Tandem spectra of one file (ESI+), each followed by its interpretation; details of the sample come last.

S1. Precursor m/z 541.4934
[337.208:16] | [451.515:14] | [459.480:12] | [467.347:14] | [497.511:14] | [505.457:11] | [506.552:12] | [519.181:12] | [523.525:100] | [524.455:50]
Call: Ion formula probably C32H65N2O4+. A better scan would help confirm this. Much of the strong signal is not assigned to this ion. RT = 44.8 min

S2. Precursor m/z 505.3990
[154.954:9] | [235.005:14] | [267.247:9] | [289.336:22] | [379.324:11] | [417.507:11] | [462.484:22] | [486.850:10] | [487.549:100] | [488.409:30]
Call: Reads as siloxane background ion. A better scan would help confirm this. RT = 46.2 min

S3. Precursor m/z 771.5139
[95.085:9] <C7H11+> | [109.101:7] <C8H13+> | [120.966:48] | [184.073:9] | [195.003:13] <C3H9NaO6P+> | [257.247:7] <C16H33O2+> | [313.274:100] <C19H37O3+> | [339.289:87] <C21H39O3+> | [433.232:13] <C19H39NaO7P+> | [459.248:13] <C21H41NaO7P+>
Call: Ion formula probably C40H77NaO10P+. RT = 47.0 min

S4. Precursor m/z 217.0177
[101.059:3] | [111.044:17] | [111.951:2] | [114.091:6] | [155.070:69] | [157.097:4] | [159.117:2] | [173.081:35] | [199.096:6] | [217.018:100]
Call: Small ions: 111.044 C6H7O2+. RT = 44.9 min

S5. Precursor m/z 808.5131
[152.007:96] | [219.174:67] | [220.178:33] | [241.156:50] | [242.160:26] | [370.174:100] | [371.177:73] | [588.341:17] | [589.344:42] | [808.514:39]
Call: Ion formula probably C48H69N3NaO6+. What was isolated is the M+2 isotope of that ion. RT = 46.0 min

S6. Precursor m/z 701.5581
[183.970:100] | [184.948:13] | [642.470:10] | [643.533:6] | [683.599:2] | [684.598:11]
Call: Ion formula probably C39H78N2O6P+. A better scan would help confirm this. Much of the strong signal is not assigned to this ion. RT = 45.9 min

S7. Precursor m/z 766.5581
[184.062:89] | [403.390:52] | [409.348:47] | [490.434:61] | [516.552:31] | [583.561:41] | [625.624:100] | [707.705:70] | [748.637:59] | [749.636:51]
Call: Ion formula probably C40H81NO10P+. A better scan would help confirm this. RT = 47.1 min

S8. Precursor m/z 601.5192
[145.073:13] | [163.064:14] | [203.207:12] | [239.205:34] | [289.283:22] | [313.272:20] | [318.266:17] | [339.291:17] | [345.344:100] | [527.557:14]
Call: Composition C39H69O4+; not identified further. A better scan would help confirm this. Much of the strong signal is not assigned to this ion. RT = 46.4 min

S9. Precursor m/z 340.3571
[95.060:16] | [152.007:9] | [211.125:9] | [256.323:12] | [266.295:19] | [280.311:17] | [284.282:13] | [305.372:10] | [322.347:100] <C22H44N+> | [323.345:18]
Call: Ion formula probably C22H46NO+. RT = 44.9 min

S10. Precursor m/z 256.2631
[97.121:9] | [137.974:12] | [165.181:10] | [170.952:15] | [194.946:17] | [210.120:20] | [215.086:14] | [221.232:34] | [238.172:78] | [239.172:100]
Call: Ion formula probably C16H34NO+. A better scan would help confirm this. Much of the strong signal is not assigned to this ion. RT = 45.0 min

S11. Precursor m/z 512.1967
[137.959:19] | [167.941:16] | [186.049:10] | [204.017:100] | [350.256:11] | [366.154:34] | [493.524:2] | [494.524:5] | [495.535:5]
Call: Composition C20H34NO14+; not identified further. A better scan would help confirm this. Much of the strong signal is not assigned to this ion. RT = 46.9 min

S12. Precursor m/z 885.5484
[313.273:4] | [339.359:5] | [343.338:4] | [369.327:6] | [625.583:100] | [731.735:2] | [800.718:4] | [867.536:4] <C47H80O12P+>
Call: C47H82O13P+; most likely C47H81O13P as [M+H]+. No structure assigned. Class: Glycerophospholipids. A better scan would help confirm this. RT = 44.9 min

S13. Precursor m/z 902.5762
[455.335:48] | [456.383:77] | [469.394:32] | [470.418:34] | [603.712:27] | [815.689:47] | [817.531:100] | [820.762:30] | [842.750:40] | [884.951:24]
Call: Ion formula probably C47H85NO13P+. This ion alone may not settle the call. RT = 47.2 min

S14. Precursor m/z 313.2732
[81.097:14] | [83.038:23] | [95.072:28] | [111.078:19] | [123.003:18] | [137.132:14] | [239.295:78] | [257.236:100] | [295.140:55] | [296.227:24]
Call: Ion formula probably C19H37O3+. Much of the strong signal is not assigned to this ion. RT = 46.8 min

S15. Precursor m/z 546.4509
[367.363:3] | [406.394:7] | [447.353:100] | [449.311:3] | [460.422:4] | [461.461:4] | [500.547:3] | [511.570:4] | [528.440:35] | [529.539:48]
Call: Ion formula probably C34H60NO4+. RT = 45.2 min

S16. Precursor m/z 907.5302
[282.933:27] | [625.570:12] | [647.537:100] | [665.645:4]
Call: C47H81NaO13P+; most likely C47H81O13P as [M+Na]+. No structure assigned. Class: Glycerophospholipids. A better scan would help confirm this. RT = 44.9 min

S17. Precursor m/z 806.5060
[152.007:7] <C3H3N3NaO3+> | [184.073:1] | [219.174:6] <C15H23O+> | [241.156:5] <C15H22NaO+> | [370.173:26] <C18H25N3NaO4+> | [588.341:18] | [806.508:100] <C48H69N3NaO6+ precursor>
Call: Tentatively CC(C)Cc1cc(Cn2c(=O)n(Cc3cc(CC(C)C)c(O)c(C(C)(C)C)c3)c(=O)n(Cc3cc(CC(C)C)c(O)c(C(C)(C)C)c3)c2=O)cc(C(C)(C)C)c1O or a related isomer (C48H69N3O6, [M+Na]+). Class: Benzene and substituted derivatives. RT = 45.9 min.
Candidates for C48H69N3O6 [M+Na]+, with the chance of each: Irganox 3114, CC(C)(C)c1cc(Cn2c(=O)n(Cc3cc(C(C)(C)C)c(O)c(C(C)(C)C)c3)c(=O)n(Cc3cc(C(C)(C)C)c(O)c(C(C)(C)C)c3)c2=O)cc(C(C)(C)C)c1O 0.30; CC(C)Cc1cc(Cn2c(=O)n(Cc3cc(CC(C)C)c(O)c(C(C)(C)C)c3)c(=O)n(Cc3cc(CC(C)C)c(O)c(C(C)(C)C)c3)c2=O)cc(C(C)(C)C)c1O 0.03; other 0.67

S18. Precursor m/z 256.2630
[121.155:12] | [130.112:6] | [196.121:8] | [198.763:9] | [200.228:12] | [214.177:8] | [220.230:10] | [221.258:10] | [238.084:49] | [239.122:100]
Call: Ion formula probably C16H34NO+. Much of the strong signal is not assigned to this ion. RT = 46.3 min

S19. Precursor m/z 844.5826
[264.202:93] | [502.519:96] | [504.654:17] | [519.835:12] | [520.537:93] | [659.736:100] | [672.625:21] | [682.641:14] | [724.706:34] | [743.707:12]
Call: Ion formula probably C49H83NO8P+. A better scan would help confirm this. RT = 46.1 min

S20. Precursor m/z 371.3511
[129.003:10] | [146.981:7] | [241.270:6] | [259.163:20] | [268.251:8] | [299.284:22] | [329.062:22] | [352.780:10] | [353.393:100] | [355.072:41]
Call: Ion formula probably C23H47O3+. This ion alone may not settle the call. Much of the strong signal is not assigned to this ion. RT = 45.4 min

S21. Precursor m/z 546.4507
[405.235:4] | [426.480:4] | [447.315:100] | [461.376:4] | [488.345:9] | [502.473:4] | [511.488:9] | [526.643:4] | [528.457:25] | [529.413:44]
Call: Ion formula probably C34H60NO4+. A better scan would help confirm this. Much of the strong signal is not assigned to this ion. RT = 46.2 min

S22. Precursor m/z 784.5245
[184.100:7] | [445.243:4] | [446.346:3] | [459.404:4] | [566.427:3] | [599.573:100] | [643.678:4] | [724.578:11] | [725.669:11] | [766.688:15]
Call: Ion formula probably C48H70N3O6+. This ion alone may not settle the call. Much of the strong signal is not assigned to this ion. RT = 46.0 min

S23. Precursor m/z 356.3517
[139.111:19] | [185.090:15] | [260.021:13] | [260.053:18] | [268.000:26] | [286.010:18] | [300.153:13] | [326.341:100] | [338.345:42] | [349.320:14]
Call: Composition C22H46NO2+; not identified further. A better scan would help confirm this. RT = 45.0 min

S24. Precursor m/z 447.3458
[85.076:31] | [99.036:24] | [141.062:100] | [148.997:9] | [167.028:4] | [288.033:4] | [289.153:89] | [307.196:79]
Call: Ion formula probably C28H47O4+. Much of the strong signal is not assigned to this ion. RT = 45.4 min

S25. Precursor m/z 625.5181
[91.054:49] <C7H7+> | [93.070:37] <C7H9+> | [95.085:65] <C7H11+> | [105.070:38] <C8H9+> | [109.101:43] <C8H13+> | [119.085:44] <C9H11+> | [131.085:47] <C10H11+> | [339.289:36] <C21H39O3+> | [341.305:100] <C21H41O3+> | [625.519:42] <C41H69O4+ precursor>
Call: Ion formula probably C41H69O4+. RT = 46.9 min

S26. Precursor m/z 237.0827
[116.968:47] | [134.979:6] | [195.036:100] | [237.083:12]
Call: Probably not a sample metabolite as such: calcium adduct ion, CaC8H21O3S+. RT = 46.3 min

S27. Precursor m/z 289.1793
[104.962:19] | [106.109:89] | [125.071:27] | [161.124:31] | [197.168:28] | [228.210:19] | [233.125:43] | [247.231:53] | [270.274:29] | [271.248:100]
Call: Ion formula probably C18H25O3+. A better scan would help confirm this. Much of the strong signal is not assigned to this ion. RT = 46.6 min

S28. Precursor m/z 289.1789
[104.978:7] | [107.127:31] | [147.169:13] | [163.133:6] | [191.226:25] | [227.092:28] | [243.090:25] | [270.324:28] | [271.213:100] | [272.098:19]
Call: Ion formula probably C18H25O3+. A better scan would help confirm this. Much of the strong signal is not assigned to this ion. RT = 45.6 min

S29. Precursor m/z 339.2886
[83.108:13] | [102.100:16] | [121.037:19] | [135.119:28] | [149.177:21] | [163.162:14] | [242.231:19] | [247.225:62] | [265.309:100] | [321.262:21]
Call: Composition C21H39O3+; not identified further. A better scan would help confirm this. Much of the strong signal is not assigned to this ion. RT = 46.6 min

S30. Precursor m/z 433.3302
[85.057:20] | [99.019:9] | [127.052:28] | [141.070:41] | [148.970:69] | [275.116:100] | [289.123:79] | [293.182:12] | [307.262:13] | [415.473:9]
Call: Ion formula probably C27H45O4+. A better scan would help confirm this. Much of the strong signal is not assigned to this ion. RT = 45.3 min

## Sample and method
Organism: Homo sapiens
Instrument: LTQ Orbitrap Velos
Material: Calu-3 2B4 cells
Treatment: MERS-CoV delta35 mutant infection
Method: lipidomics, positive mode
Time: 7 hours
Data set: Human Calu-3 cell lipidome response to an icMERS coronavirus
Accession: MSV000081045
